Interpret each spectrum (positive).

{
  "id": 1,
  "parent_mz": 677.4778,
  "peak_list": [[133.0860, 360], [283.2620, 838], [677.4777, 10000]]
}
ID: [M+Na]+ of C34H70O11; a weak lead is CCCCCCCCCCCCCCOCCOCCOCCOCCOCCOCCOCCOCCOCCOCCO or something close to it. Another ion of the same compound would help confirm this. Eluted at 9.5 min.

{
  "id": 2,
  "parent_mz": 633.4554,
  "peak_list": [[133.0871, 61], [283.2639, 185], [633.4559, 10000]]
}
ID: C32H66NaO10+; most likely C32H66O10 as [M+Na]+. No structure assigned. Another ion of the same compound would help confirm this. Eluted at 9.5 min.

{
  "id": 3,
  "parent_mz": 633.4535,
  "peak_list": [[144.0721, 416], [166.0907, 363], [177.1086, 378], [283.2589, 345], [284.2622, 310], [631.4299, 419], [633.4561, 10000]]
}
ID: Best ion formula, uncertain: C32H66NaO10+. Another ion of the same compound would help confirm this. Eluted at 9.6 min.

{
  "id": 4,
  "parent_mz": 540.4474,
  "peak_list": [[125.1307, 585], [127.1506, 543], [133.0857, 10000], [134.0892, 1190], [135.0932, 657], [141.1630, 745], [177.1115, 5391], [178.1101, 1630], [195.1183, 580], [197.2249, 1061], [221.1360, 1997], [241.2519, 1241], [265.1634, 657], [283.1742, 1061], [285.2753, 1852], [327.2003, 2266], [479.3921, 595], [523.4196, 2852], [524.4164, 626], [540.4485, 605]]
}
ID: Losses from the precursor: NH3 to 523.4196. C28H62NO8+; most likely C28H58O8 as [M+NH4]+. No structure assigned. This scan alone may not settle the call. Eluted at 9.6 min.
Structure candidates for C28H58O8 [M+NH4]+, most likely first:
CCCCCCCCCCCCCCOCCOCCOCCOCCOCCOCCOCCO, p=0.36
not listed, p=0.64

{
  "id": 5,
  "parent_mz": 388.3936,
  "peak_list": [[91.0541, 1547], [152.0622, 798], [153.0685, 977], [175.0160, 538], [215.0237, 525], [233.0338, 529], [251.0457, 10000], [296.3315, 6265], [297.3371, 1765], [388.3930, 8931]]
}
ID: Peaks explained: 296.3315 C20H42N+, 91.0541 C7H7+. [M]+ of C27H50N: N-Benzyldimethylstearyl ammonium, CCCCCCCCCCCCCCCCCC[N+](C)(C)Cc1ccccc1, or an isomer much like it. Eluted at 9.8 min.

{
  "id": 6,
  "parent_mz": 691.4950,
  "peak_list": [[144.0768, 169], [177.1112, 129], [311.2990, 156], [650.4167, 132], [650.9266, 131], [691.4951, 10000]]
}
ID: Best ion formula, uncertain: C35H72NaO11+. This scan alone may not settle the call. Eluted at 9.9 min.

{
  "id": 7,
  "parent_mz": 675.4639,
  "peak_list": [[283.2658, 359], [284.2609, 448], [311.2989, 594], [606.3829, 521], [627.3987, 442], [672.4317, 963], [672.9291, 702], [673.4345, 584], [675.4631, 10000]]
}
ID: Best ion formula, uncertain: C34H68NaO11+. Another ion of the same compound would help confirm this. Eluted at 10.0 min.

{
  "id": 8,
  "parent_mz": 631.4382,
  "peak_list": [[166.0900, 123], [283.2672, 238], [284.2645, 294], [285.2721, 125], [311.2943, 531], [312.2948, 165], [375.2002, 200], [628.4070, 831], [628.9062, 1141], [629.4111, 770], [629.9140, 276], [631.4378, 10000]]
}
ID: Composition C32H64NaO10+; not identified further. Another ion of the same compound would help confirm this. Eluted at 10.0 min.

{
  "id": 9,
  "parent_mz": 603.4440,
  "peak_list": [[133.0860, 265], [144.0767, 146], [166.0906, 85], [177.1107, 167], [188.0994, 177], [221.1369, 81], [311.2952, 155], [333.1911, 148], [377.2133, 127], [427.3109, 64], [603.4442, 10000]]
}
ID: C31H64NaO9+; most likely C31H64O9 as [M+Na]+. No structure assigned. This scan alone may not settle the call. Eluted at 10.0 min.
Structure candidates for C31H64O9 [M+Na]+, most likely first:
CCCCCCCCCCCCCCCOCCOCCOCCOCCOCCOCCOCCOCCO, p=0.20
CCCCCCCCCCCCCOCCOCCOCCOCCOCCOCCOCCOCCOCC, p=0.12
CCCCCCCCCCCCOCC(C)OCC(C)OCC(C)OCCOCCOCCOCCOCCO, p=0.03
not listed, p=0.65

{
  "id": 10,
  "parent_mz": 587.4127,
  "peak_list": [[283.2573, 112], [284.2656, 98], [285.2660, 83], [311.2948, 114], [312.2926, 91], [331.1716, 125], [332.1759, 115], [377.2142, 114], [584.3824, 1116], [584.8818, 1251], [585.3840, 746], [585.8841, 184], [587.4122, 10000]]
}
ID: Composition C30H60NaO9+; not identified further. Another ion of the same compound would help confirm this. Eluted at 10.0 min.

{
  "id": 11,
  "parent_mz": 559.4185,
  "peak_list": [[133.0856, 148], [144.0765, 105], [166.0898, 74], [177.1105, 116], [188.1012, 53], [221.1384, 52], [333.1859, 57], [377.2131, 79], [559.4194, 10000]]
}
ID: Peaks explained: 377.2131 C16H34NaO8+, 333.1859 C14H30NaO7+. C29H60NaO8+; most likely C29H60O8 as [M+Na]+. No structure assigned. Eluted at 10.0 min.
Structure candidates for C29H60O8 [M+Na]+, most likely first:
CCCCCCCCCCCCCOCCOCCOCCOCCOCCOCCOCCOCC, p=0.36
CCCCCCCCCCCCCCCOCCOCCOCCOCCOCCOCCOCCO, p=0.15
CCCCCCCCCCCCOCCOCCOCCOCCOCCCCCOCCOCCO, p=0.04
not listed, p=0.45

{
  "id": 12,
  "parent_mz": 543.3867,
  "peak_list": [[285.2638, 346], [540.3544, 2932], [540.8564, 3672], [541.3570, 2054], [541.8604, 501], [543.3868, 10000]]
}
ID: Composition C28H56NaO8+; not identified further. Another ion of the same compound would help confirm this. Eluted at 10.1 min.

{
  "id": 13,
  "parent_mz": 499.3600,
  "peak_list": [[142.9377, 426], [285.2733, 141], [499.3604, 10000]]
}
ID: Best ion formula, uncertain: C26H52NaO7+. This scan alone may not settle the call. Eluted at 10.1 min.

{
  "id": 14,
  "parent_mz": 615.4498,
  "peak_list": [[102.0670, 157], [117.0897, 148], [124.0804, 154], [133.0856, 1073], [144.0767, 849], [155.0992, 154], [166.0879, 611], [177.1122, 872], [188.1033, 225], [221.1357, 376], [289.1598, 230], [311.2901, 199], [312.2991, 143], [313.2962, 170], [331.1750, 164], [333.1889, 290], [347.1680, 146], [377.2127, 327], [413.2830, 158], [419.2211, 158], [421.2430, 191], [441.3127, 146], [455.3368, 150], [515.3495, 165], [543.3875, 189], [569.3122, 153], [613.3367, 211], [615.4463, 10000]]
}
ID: C32H64NaO9+; most likely C32H64O9 as [M+Na]+. No structure assigned. Another ion of the same compound would help confirm this. Eluted at 10.8 min.

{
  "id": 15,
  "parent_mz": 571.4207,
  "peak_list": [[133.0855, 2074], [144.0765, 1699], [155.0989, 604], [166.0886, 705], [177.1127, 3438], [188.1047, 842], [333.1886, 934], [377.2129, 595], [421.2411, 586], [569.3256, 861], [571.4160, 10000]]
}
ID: [M+Na]+ of C30H60O8; a weak lead is CCCCCCCCCCCCCCCCCC(=O)OCCOCCOCCOCCOCCOCCO or something close to it. Another ion of the same compound would help confirm this. Eluted at 10.9 min.

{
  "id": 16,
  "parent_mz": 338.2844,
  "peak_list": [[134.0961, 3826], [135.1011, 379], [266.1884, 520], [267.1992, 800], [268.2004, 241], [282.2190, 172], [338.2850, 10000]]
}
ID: Main product ions: 282.2190 C20H28N+, 266.1884 C19H24N+, 134.0961 C9H12N+. [M+H]+ of C24H35N, probably CC(C)(C)CC(C)(C)c1ccc(Nc2ccc(C(C)(C)C)cc2)cc1. Eluted at 11.0 min.
Structure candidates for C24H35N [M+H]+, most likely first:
CC(C)(C)CC(C)(C)c1ccc(Nc2ccc(C(C)(C)C)cc2)cc1, p=0.75
not listed, p=0.25

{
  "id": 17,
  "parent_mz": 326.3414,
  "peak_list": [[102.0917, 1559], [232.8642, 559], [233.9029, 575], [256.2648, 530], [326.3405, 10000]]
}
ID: Assigned ions: 256.2648 C16H34NO+, 102.0917 C5H12NO+. Best ion formula, uncertain: C21H44NO+. Eluted at 11.5 min.
Structure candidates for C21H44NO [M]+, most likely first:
4-hexadecyl-4-methylmorpholin-4-ium, CCCCCCCCCCCCCCCC[N+]1(C)CCOCC1, p=0.30
not listed, p=0.70

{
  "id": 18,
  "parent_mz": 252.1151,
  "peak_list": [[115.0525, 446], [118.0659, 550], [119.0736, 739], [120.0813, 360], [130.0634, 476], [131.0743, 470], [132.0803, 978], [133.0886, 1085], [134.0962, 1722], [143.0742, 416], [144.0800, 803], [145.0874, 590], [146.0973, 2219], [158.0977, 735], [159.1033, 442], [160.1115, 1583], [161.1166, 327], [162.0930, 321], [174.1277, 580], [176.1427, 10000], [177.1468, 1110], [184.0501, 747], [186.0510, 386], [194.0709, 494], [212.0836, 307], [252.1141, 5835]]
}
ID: Tentative formulas, best first: C14H19ClNO+ (95% of fragment height). Eluted at 14.2 min.

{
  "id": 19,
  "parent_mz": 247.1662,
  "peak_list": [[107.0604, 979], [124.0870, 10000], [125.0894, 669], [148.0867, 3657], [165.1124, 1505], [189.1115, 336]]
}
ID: Fragment formulas: 165.1124 C8H13N4+, 148.0867 C8H10N3+, 124.0870 C6H10N3+. Best ion formula, uncertain: C12H19N6+. Eluted at 14.2 min.

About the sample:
Species named by the depositors: Homo sapiens
Instrument: maXis
This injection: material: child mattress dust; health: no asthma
Study: Mattress Dust
Tags: asthma
